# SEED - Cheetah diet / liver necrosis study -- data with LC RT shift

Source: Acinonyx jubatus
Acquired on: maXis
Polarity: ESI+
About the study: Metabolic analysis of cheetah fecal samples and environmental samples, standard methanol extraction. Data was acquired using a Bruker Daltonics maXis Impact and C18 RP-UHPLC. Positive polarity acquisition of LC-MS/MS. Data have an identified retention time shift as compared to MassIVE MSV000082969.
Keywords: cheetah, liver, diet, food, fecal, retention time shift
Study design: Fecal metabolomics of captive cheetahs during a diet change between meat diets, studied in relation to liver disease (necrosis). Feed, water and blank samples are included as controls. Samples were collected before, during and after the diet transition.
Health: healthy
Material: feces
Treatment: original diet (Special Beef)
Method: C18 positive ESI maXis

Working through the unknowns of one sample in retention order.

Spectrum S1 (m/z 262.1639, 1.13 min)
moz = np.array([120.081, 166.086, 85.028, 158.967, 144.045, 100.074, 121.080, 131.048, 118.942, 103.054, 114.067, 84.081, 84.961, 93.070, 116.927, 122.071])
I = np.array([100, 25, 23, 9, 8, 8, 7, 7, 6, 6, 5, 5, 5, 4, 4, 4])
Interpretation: Tentative composition C12H24NO5+. A better scan would help confirm this. (p = 0.59).
Fragment ions: 84.081 C5H10N+; 85.028 C4H5O2+; 93.070 C7H9+; 100.074 C5H10NO+; 103.054 C8H7+; 120.081 C8H10N+; 166.086 C9H12NO2+ (loss of C3H12O3)

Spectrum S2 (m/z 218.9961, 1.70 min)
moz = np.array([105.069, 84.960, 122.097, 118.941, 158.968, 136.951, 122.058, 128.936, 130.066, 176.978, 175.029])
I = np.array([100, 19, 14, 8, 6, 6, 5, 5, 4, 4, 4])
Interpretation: Tentative formulas, best first: C9H9Cl2O2+ (39% of fragment height).

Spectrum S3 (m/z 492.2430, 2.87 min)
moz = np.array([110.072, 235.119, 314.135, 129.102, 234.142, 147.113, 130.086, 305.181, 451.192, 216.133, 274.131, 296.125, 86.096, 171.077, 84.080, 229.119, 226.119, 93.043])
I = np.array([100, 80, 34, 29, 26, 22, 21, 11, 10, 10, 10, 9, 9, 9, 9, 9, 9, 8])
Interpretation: Low-mass fragments fit 86.096 C5H12N+, 84.080 C5H10N+.
